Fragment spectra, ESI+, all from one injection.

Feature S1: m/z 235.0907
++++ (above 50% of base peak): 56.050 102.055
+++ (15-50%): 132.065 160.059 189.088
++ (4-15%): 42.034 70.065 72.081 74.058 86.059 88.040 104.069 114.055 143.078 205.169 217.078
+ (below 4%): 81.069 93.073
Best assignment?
[M+H]+ of C8H14N2O6; best candidate, uncertain: Ethylenediaminetriacetic acid, O=C(O)CNCCN(CC(=O)O)CC(=O)O. Class: Carboxylic acids and derivatives. Estimated probability 0.69.
Ranked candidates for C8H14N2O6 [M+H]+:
  Ethylenediaminetriacetic acid, O=C(O)CNCCN(CC(=O)O)CC(=O)O, p=69%
  none of these, p=31%
Assigned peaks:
  42.034 C2H4N+
  56.050 C3H6N+
  70.065 C4H8N+
  72.081 C4H10N+
  86.059 C4H8NO+
  88.040 C3H6NO2+
  102.055 C4H8NO2+
  104.069 C4H10NO2+
  114.055 C5H8NO2+
  132.065 C5H10NO3+
  160.059 C6H10NO4+
  189.088 C7H13N2O4+

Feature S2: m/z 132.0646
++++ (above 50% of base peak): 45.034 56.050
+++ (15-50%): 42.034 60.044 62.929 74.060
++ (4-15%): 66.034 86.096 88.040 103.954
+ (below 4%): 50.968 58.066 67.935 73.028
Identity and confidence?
C5H10NO3+; most likely C5H9NO3 as [M+H]+. No structure assigned. Estimated probability 0.90.
Ranked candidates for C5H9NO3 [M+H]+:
  3-(2-hydroxyethyl)-1,3-oxazolidin-5-one, O=C1CN(CCO)CO1, p=6%
  2-(1,3-oxazolidin-3-yl)acetic acid, O=C(O)CN1CCOC1, p=6%
  none of these, p=88%
Assigned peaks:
  42.034 C2H4N+
  45.034 C2H5O+
  56.050 C3H6N+
  60.044 C2H6NO+
  66.034 C4H4N+
  74.060 C3H8NO+
  88.040 C3H6NO2+

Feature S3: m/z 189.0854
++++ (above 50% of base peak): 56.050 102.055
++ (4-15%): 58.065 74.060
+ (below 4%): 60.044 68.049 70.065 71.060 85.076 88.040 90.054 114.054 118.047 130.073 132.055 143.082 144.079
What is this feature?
C7H13N2O4+; most likely C7H12N2O4 as [M+H]+. No structure assigned. Class: Carboxylic acids and derivatives. Estimated probability 0.83.
Ranked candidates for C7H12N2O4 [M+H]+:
  2-[3-(carboxymethyl)imidazolidin-1-yl]acetic acid, O=C(O)CN1CCN(CC(=O)O)C1, p=28%
  none of these, p=72%
Assigned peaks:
  56.050 C3H6N+
  58.065 C3H8N+
  74.060 C3H8NO+
  102.055 C4H8NO2+

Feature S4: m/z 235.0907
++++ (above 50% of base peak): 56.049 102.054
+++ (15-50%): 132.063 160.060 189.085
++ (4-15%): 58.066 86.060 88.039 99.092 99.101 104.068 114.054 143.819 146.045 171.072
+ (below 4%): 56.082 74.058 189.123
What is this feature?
[M+H]+ of C8H14N2O6; best candidate, uncertain: Ethylenediaminetriacetic acid, O=C(O)CNCCN(CC(=O)O)CC(=O)O. Class: Carboxylic acids and derivatives. Estimated probability 0.69.
Ranked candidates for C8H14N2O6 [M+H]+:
  Ethylenediaminetriacetic acid, O=C(O)CNCCN(CC(=O)O)CC(=O)O, p=69%
  none of these, p=31%
Assigned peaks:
  56.049 C3H6N+
  58.066 C3H8N+
  86.060 C4H8NO+
  88.039 C3H6NO2+
  99.092 C5H11N2+
  102.054 C4H8NO2+
  114.054 C5H8NO2+
  146.045 C5H8NO4+
  160.060 C6H10NO4+
  189.085 C7H13N2O4+

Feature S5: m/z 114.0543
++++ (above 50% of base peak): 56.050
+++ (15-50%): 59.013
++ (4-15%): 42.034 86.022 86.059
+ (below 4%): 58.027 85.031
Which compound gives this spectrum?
C5H8NO2+; most likely C5H7NO2 as [M+H]+. No structure assigned. Estimated probability 0.86.
Ranked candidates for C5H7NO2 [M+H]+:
  N-Methylsuccinimide, CN1C(=O)CCC1=O, p=34%
  2-ethylidene-1,3-oxazolidin-4-one, CC=C1NC(=O)CO1, p=3%
  none of these, p=63%
Assigned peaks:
  42.034 C2H4N+
  56.050 C3H6N+
  59.013 C2H3O2+
  86.022 C3H4NO2+
  86.059 C4H8NO+

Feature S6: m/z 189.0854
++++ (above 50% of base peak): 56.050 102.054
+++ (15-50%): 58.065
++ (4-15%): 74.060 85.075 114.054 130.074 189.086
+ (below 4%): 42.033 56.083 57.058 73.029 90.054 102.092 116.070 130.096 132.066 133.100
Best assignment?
C7H13N2O4+; most likely C7H12N2O4 as [M+H]+. No structure assigned. Class: Carboxylic acids and derivatives. Estimated probability 0.82.
Ranked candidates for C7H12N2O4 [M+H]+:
  2-[3-(carboxymethyl)imidazolidin-1-yl]acetic acid, O=C(O)CN1CCN(CC(=O)O)C1, p=28%
  none of these, p=72%
Assigned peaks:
  56.050 C3H6N+
  58.065 C3H8N+
  74.060 C3H8NO+
  85.075 C4H9N2+
  102.054 C4H8NO2+
  114.054 C5H8NO2+
  189.086 precursor

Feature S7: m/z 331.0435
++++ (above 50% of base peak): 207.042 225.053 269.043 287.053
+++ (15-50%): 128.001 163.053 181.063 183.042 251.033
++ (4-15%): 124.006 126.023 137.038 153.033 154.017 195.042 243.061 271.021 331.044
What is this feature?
Likely calcium adduct ion: CaC10H15N2O8+. This scan alone may not settle the call. Estimated probability 0.78.

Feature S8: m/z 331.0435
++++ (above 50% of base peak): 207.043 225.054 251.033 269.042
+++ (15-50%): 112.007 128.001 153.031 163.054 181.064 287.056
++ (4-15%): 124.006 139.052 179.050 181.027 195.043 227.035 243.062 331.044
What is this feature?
Likely calcium adduct ion: CaC10H15N2O8+. Estimated probability 0.79.

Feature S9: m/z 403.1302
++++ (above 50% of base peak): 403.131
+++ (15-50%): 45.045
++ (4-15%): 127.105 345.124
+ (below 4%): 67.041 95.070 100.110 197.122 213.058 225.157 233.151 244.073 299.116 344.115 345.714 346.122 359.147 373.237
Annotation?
[M+Na]+ of C14H24N2O10, probably EGTA, O=C(O)CN(CCOCCOCCN(CC(=O)O)CC(=O)O)CC(=O)O. Estimated probability 0.71.
Ranked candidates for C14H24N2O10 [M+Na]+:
  EGTA, O=C(O)CN(CCOCCOCCN(CC(=O)O)CC(=O)O)CC(=O)O, p=71%
  none of these, p=29%
Assigned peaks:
  213.058 C6H13O8+
  345.124 C12H22N2NaO8+
  403.131 precursor

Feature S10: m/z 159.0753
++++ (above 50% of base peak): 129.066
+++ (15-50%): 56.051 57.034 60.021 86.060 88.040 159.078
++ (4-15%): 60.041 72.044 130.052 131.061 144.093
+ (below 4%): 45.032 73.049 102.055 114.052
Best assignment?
C6H11N2O3+; most likely C6H10N2O3 as [M+H]+. No structure assigned. Estimated probability 0.82.
Assigned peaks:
  56.051 C3H6N+
  57.034 C3H5O+
  72.044 C3H6NO+
  86.060 C4H8NO+
  88.040 C3H6NO2+
  129.066 C5H9N2O2+

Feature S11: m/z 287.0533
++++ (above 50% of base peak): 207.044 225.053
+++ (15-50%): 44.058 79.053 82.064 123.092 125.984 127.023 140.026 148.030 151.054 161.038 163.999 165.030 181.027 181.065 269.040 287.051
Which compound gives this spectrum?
Ion formula probably C15H11O6+.

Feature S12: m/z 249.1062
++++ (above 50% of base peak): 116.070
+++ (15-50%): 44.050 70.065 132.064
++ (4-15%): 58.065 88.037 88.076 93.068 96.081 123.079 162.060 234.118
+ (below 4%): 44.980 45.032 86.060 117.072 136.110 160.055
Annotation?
[M+H]+ of C9H16N2O6; best candidate, uncertain: 2-[2-[bis(carboxymethyl)amino]ethyl-methylamino]acetic acid, CN(CCN(CC(=O)O)CC(=O)O)CC(=O)O. Estimated probability 0.63.
Ranked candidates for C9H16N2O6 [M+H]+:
  2-[2-[bis(carboxymethyl)amino]ethyl-methylamino]acetic acid, CN(CCN(CC(=O)O)CC(=O)O)CC(=O)O, p=63%
  CC(NCCN(CC(=O)O)CC(=O)O)C(=O)O (in silico), p=3%
  none of these, p=34%
Assigned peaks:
  44.050 C2H6N+
  58.065 C3H8N+
  70.065 C4H8N+
  88.076 C4H10NO+
  96.081 C6H10N+
  116.070 C5H10NO2+
  132.064 C5H10NO3+

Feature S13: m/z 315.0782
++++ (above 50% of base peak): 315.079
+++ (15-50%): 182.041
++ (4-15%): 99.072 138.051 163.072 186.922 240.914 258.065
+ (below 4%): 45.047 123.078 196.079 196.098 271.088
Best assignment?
[M+Na]+ of C10H16N2O8; best candidate, uncertain: EDTA, O=C(O)CN(CCN(CC(=O)O)CC(=O)O)CC(=O)O.

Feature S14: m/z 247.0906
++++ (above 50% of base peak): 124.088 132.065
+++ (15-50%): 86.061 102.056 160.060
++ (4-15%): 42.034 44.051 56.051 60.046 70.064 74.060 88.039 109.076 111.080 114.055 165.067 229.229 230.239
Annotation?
C9H15N2O6+; most likely C9H14N2O6 as [M+H]+. No structure assigned. Class: Carboxylic acids and derivatives. Estimated probability 0.74.
Ranked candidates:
  O=C(O)CN(CO)CCN(CC(=O)O)CC(=O)O as [M+H-H2O]+, p=17%
  O=C(O)CN(CCN1COC(=O)C1)CC(=O)O as [M+H]+ (in silico), p=11%
  C=[N+](CCN(CC(=O)O)CC(=O)O)CC(=O)O as [M]+, p=4%
  none of these, p=68%
Assigned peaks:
  42.034 C2H4N+
  56.051 C3H6N+
  70.064 C4H8N+
  74.060 C3H8NO+
  86.061 C4H8NO+
  88.039 C3H6NO2+
  102.056 C4H8NO2+
  109.076 C6H9N2+
  111.080 C7H11O+
  114.055 C5H8NO2+
  132.065 C5H10NO3+
  160.060 C6H10NO4+
  165.067 C8H9N2O2+

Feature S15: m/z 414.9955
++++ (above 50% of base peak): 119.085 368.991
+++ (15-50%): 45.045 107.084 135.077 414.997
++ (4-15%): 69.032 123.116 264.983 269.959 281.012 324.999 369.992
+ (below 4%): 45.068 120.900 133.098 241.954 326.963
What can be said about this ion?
Losses from the precursor: CH2O2 to 368.991. Formula candidates: C15H16BrN2O5S+ (88% of fragment height). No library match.

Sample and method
Source: Homo sapiens
Acquired on: 6545 Q-TOF LC/MS
Study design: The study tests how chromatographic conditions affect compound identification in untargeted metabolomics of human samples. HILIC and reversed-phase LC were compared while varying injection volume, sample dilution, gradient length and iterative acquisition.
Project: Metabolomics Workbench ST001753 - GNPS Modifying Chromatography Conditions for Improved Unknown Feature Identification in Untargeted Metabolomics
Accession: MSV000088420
